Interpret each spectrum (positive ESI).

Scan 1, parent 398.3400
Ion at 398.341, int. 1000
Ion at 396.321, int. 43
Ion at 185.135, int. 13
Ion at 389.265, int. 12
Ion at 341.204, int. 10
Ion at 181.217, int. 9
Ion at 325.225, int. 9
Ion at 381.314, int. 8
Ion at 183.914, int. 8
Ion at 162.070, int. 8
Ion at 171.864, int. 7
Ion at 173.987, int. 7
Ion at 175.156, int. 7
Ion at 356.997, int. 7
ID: Composition C27H44NO+; not identified further. This scan alone may not settle the call. RT 4.5 min.

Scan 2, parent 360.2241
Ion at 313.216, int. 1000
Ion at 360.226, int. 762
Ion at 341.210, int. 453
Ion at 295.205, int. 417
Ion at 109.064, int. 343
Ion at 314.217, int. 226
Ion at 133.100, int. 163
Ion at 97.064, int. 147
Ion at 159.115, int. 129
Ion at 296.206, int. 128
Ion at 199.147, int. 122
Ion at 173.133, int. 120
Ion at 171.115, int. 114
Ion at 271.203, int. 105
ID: Fragments with one fitting formula: 173.133 C13H17+, 133.100 C10H13+. RT 4.2 min.

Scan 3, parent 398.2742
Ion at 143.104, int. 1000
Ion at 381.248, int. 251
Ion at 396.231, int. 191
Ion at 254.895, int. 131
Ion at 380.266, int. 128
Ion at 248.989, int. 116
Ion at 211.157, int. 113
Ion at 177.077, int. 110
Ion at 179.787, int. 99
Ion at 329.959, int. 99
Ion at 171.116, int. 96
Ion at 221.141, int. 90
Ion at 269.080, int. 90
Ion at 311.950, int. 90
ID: Tentative composition C18H40NO8+. This scan alone may not settle the call. Much of the strong signal is not assigned to this ion. RT 4.1 min.

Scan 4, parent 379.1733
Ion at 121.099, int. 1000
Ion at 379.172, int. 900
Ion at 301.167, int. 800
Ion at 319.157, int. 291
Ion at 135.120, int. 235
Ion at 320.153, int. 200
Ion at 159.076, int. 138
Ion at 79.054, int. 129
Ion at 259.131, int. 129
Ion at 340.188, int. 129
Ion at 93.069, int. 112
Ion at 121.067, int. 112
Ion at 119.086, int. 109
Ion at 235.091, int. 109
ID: Tentative composition C18H28NaO7+. This scan alone may not settle the call. RT 4.6 min.

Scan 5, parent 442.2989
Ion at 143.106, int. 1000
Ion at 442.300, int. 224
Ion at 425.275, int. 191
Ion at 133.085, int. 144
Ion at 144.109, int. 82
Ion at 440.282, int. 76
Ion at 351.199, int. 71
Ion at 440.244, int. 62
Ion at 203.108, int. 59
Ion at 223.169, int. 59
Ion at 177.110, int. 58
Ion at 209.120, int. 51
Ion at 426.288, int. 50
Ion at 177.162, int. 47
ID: [M+NH4]+ of C20H40O9; best candidate, uncertain: CCCCCC(=O)OCCOCCOCCOCCOCCOCCOCCO. This scan alone may not settle the call. Confidence 0.52. RT 4.2 min.
Peak assignments: m/z 442.300 C20H44NO9+ (precursor); m/z 425.275 C20H41O9+; m/z 223.169 C14H23O2+; m/z 143.106 C8H15O2+; m/z 133.085 C6H13O3+
Chance of each structure for C20H40O9 [M+NH4]+: 0.52 CCCCCC(=O)OCCOCCOCCOCCOCCOCCOCCO; 0.48 other

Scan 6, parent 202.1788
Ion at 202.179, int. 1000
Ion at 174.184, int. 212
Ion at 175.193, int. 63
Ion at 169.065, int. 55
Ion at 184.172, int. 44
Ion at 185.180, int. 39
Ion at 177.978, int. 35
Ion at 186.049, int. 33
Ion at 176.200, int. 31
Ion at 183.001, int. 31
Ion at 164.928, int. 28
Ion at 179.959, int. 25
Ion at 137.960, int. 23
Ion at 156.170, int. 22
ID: Composition C11H24NO2+; not identified further. This scan alone may not settle the call. RT 4.3 min.

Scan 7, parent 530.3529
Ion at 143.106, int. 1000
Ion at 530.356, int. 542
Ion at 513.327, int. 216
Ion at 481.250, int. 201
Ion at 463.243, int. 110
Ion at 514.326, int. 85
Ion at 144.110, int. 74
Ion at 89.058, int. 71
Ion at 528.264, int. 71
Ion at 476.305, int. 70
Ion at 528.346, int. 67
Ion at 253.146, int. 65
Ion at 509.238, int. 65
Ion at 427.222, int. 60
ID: [M+NH4]+ of C24H48O11; best candidate, uncertain: CCCCCC(=O)OCCOCCOCCOCCOCCOCCOCCOCCOCCO. This scan alone may not settle the call. Confidence 0.65. RT 4.3 min.
Peak assignments: m/z 530.356 C24H52NO11+ (precursor); m/z 513.327 C24H49O11+; m/z 143.106 C8H15O2+
Chance of each structure for C24H48O11 [M+NH4]+: 0.65 CCCCCC(=O)OCCOCCOCCOCCOCCOCCOCCOCCOCCO; 0.35 other

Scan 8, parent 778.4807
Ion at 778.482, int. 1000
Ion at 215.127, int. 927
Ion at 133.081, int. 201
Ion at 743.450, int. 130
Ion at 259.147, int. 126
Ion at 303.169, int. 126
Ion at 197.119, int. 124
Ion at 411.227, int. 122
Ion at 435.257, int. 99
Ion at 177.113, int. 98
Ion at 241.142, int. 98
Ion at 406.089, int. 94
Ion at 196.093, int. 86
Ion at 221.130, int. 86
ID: Ion C35H72NO17+, likely [M+NH4]+ of C35H68O17; structure open. This scan alone may not settle the call. Confidence 0.90. RT 4.0 min.
Peak assignments: m/z 778.482 C35H72NO17+ (precursor); m/z 259.147 C20H19+; m/z 241.142 C13H21O4+; m/z 215.127 C11H19O4+; m/z 197.119 C14H15N+•; m/z 177.113 C8H17O4+
Chance of each structure for C35H68O17 [M+NH4]+: 0.18 O=C(O)CCCCCCCC(=O)OCCOCCOCCOCCOCCOCCOCCOCCOCCOCCOCCOCCOCCO (in silico); 0.82 other

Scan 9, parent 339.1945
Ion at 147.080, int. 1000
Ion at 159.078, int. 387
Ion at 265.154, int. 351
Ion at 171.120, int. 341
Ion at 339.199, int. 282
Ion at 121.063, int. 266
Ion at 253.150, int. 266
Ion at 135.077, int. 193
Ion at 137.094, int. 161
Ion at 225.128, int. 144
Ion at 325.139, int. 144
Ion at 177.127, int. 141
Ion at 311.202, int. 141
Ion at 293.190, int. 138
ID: Tentative composition C22H27O3+. Much of the strong signal is not assigned to this ion. RT 4.1 min.

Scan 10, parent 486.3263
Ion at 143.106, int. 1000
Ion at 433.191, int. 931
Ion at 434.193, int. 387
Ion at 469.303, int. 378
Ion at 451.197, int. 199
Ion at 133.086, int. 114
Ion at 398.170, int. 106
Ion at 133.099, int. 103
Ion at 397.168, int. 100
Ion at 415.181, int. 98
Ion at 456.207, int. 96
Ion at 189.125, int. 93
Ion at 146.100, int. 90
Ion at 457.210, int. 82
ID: Composition C22H48NO10+; not identified further. This scan alone may not settle the call. Much of the strong signal is not assigned to this ion. RT 4.3 min.

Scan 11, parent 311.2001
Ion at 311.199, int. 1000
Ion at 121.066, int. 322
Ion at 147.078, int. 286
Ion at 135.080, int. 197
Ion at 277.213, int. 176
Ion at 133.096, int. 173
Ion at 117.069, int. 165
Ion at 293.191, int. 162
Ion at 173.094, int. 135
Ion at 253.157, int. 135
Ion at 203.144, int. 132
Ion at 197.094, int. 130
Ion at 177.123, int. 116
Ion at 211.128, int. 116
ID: Composition C21H27O2+; not identified further. Possibly formed in the source. RT 4.1 min.

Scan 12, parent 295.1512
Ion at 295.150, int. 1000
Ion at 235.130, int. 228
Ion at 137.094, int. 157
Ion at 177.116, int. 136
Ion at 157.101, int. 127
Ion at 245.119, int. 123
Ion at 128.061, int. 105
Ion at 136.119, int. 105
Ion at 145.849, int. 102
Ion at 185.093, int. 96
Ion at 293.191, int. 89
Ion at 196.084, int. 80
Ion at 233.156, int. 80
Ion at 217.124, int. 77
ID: Tentative composition C14H24NaO5+. RT 4.3 min.

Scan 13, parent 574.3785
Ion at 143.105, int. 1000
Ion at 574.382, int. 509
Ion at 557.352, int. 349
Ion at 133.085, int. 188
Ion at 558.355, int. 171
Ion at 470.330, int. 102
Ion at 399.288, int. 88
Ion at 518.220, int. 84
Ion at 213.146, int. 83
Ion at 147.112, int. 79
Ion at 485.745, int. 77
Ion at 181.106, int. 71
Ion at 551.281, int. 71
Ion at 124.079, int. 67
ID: Tentative composition C26H56NO12+. RT 4.3 min.

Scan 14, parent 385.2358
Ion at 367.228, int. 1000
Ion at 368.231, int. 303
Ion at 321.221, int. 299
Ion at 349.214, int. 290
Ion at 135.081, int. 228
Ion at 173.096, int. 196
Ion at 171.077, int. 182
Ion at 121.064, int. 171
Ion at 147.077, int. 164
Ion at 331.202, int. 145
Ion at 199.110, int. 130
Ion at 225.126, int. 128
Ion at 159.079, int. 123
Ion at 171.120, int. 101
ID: Ion C24H33O4+, likely [M+H]+ of C24H32O4; structure open. Confidence 0.77. RT 4.6 min.
Peak assignments: m/z 367.228 C24H31O3+; m/z 349.214 C24H29O2+; m/z 321.221 C23H29O+; m/z 225.126 C16H17O+; m/z 173.096 C12H13O+; m/z 159.079 C11H11O+; m/z 135.081 C9H11O+; m/z 121.064 C8H9O+

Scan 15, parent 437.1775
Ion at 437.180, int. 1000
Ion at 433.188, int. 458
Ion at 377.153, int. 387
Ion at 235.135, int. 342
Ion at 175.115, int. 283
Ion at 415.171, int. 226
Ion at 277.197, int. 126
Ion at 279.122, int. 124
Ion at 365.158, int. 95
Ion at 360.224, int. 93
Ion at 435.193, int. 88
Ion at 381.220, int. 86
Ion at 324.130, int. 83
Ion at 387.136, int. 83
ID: Tentative composition C20H30NaO9+. This scan alone may not settle the call. RT 4.2 min.

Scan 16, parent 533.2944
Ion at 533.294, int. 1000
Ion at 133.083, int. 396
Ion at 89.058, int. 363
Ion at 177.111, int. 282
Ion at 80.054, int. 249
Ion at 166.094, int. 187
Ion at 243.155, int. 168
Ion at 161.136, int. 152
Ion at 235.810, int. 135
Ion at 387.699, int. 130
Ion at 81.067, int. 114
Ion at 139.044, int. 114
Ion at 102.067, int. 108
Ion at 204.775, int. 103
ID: Tentative composition C26H45O11+. This scan alone may not settle the call. Much of the strong signal is not assigned to this ion. RT 4.0 min.

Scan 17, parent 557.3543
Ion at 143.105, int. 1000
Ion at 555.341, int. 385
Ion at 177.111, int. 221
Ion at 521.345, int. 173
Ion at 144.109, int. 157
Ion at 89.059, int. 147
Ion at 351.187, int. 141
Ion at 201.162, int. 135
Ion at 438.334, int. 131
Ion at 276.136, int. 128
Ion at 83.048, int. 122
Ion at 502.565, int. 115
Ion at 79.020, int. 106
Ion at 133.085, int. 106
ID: Composition C26H53O12+; not identified further. This scan alone may not settle the call. Much of the strong signal is not assigned to this ion. RT 4.3 min.

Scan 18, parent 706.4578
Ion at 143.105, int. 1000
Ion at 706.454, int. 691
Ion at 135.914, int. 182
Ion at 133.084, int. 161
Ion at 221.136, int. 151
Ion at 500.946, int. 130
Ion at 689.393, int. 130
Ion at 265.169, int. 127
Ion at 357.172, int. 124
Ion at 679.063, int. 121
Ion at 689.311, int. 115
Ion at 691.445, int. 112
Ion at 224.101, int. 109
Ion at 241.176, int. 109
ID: Tentative composition C32H68NO15+. This scan alone may not settle the call. RT 4.4 min.

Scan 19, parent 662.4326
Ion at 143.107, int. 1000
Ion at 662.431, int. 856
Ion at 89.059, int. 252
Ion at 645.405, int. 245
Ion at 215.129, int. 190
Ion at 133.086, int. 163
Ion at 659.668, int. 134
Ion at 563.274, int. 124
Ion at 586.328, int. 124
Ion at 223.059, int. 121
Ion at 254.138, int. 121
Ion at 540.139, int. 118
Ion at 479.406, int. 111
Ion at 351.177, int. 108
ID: Tentative composition C30H64NO14+. Confidence 0.58. RT 4.4 min.
Peak assignments: m/z 662.431 C30H64NO14+ (precursor); m/z 645.405 C30H61O14+; m/z 351.177 C19H27O6+; m/z 254.138 C13H20NO4+; m/z 223.059 C11H11O5+; m/z 215.129 C14H17NO+•; m/z 143.107 C8H15O2+; m/z 133.086 C6H13O3+; m/z 89.059 C4H9O2+

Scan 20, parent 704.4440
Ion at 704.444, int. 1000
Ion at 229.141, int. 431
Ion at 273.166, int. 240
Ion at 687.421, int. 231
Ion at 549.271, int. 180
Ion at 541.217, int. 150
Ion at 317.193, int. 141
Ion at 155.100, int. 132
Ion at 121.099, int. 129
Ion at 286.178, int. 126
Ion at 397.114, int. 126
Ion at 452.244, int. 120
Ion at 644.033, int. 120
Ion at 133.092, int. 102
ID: Tentative composition C32H66NO15+. This scan alone may not settle the call. RT 4.2 min.

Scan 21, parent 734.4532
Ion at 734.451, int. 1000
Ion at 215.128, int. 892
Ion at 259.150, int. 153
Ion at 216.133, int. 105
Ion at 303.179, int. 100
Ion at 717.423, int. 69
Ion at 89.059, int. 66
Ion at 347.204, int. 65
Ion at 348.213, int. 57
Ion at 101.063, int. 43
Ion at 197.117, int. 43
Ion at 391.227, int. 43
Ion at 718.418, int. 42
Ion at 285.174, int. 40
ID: Ion C33H68NO16+, likely [M+NH4]+ of C33H64O16; structure open. Confidence 0.89. RT 4.0 min.
Peak assignments: m/z 734.451 C33H68NO16+ (precursor); m/z 718.418 C32H64NO16+; m/z 717.423 C33H65O16+; m/z 391.227 C26H31O3+; m/z 347.204 C17H31O7+; m/z 303.179 C15H27O6+; m/z 215.128 C11H19O4+; m/z 197.117 C11H17O3+; m/z 89.059 C4H9O2+
Chance of each structure for C33H64O16 [M+NH4]+: 0.19 O=C(O)CCCCCCCC(=O)OCCOCCOCCOCCOCCOCCOCCOCCOCCOCCOCCOCCO (in silico); 0.81 other

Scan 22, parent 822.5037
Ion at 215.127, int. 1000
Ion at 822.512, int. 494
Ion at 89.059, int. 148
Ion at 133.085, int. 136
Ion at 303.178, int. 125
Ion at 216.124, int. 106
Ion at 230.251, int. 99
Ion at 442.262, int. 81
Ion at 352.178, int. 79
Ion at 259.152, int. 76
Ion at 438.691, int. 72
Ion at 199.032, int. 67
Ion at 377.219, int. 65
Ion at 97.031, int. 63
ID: Ion C37H76NO18+, likely [M+NH4]+ of C37H72O18; structure open. This scan alone may not settle the call. Confidence 0.83. RT 4.0 min.
Peak assignments: m/z 822.512 C37H76NO18+ (precursor); m/z 442.262 C19H40NO10+; m/z 215.127 C11H19O4+; m/z 133.085 C6H13O3+
Chance of each structure for C37H72O18 [M+NH4]+: 0.16 O=C(O)CCCCCCCC(=O)OCCOCCOCCOCCOCCOCCOCCOCCOCCOCCOCCOCCOCCOCCO (in silico); 0.84 other

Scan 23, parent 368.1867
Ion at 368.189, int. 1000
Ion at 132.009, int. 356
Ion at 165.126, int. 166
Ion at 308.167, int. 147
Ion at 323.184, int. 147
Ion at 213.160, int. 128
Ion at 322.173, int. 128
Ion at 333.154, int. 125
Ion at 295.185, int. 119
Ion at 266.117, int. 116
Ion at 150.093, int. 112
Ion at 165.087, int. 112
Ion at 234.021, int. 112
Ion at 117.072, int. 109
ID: Tentative composition C19H30NO4S+. This scan alone may not settle the call. RT 4.4 min.

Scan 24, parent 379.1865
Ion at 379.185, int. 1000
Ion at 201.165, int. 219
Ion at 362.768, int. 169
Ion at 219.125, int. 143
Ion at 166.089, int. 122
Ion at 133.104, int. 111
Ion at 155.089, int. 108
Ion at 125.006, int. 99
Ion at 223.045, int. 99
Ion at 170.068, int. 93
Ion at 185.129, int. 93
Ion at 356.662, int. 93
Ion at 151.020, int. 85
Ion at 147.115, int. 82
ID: Tentative composition C22H28NaO4+. Another ion of the same compound would help confirm this. RT 4.1 min.

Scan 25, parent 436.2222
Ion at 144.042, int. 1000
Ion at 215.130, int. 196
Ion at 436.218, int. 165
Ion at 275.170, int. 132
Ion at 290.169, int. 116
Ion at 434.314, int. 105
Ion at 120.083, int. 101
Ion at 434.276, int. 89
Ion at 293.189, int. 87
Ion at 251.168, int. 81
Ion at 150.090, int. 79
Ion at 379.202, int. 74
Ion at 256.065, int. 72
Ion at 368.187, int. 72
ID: Ion C25H30N3O4+, likely [M+H]+ of C25H29N3O4; structure open. Confidence 0.82. RT 4.1 min.
Peak assignments: m/z 436.218 C25H30N3O4+ (precursor); m/z 379.202 C23H27N2O3+; m/z 368.187 C22H26NO4+; m/z 293.189 C21H25O+; m/z 215.130 C14H17NO+•; m/z 150.090 C9H12NO+
Chance of each structure for C25H29N3O4 [M+H]+: 0.07 Milveterol, O=CNc1cc(C(O)CNCCc2ccc(NCC(O)c3ccccc3)cc2)ccc1O; 0.05 Cc1ccccc1OCC(=O)NCC1CC(CO)CN(C(=O)c2cccc3cc[nH]c23)C1; 0.88 other

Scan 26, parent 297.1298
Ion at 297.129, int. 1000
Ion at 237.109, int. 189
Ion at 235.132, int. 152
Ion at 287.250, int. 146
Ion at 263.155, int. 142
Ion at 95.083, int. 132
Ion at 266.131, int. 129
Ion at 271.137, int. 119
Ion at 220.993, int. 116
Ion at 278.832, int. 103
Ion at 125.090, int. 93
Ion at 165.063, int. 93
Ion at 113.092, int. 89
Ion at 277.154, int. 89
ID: Tentative composition C13H22NaO6+. This scan alone may not settle the call. RT 4.3 min.

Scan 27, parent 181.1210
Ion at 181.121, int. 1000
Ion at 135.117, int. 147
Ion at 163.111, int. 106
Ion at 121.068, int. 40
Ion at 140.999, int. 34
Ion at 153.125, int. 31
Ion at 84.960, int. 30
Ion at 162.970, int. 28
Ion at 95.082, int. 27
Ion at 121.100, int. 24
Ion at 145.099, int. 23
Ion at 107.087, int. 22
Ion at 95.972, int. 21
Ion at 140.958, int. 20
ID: Composition C11H17O2+; not identified further. This scan alone may not settle the call. RT 4.1 min.

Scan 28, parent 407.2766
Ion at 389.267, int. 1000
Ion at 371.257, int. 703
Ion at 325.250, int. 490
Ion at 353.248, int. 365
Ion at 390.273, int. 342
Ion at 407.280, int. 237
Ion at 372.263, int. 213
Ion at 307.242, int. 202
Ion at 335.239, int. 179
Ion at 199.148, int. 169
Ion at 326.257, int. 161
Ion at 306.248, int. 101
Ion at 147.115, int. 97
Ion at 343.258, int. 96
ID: [M+H]+ of C24H38O5; probably 3-alpha-7-beta-12-keto, CC(CCC(=O)O)C1CCC2C3C(O)CC4CC(O)CCC4(C)C3CC(=O)C12C or a near isomer. Likely class: Steroids and steroid derivatives. Confidence 0.76. RT 4.3 min.
Peak assignments: m/z 407.280 C24H39O5+ (precursor); m/z 389.267 C24H37O4+; m/z 371.257 C24H35O3+; m/z 353.248 C24H33O2+; m/z 325.250 C23H33O+; m/z 307.242 C23H31+; m/z 199.148 C15H19+
Chance of each structure for C24H38O5 [M+H]+: 0.24 3-alpha-7-beta-12-keto, CC(CCC(=O)O)C1CCC2C3C(O)CC4CC(O)CCC4(C)C3CC(=O)C12C; 0.09 CC(CCC(=O)O)C1CCC2C3C(=O)CC4CC(O)CCC4(C)C3C(O)CC12C; 0.08 3alpha,12beta-Dihydroxy-11-oxo-5beta-cholan-24-oic Acid, CC(CCC(=O)O)C1CCC2C3CCC4CC(O)CCC4(C)C3C(=O)C(O)C12C; 0.03 CC(CCC(=O)O)C1CC(=O)C2C3CCC4CC(O)CCC4(C)C3CC(O)C12C; 0.56 other

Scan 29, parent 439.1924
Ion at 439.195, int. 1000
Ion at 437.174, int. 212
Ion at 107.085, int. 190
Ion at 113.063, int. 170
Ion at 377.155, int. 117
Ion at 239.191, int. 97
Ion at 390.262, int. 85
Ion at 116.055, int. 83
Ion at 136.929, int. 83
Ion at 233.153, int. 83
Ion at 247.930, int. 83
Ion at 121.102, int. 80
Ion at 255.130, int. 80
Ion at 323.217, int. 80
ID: Tentative composition C20H32NaO9+. This scan alone may not settle the call. RT 4.3 min.

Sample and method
Sample origin: Homo sapiens
Mass spectrometer: maXis impact HD
Sample: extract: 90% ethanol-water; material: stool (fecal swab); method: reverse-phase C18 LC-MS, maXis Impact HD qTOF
Project: American Gut Phase 1 - Metabolomics
Repository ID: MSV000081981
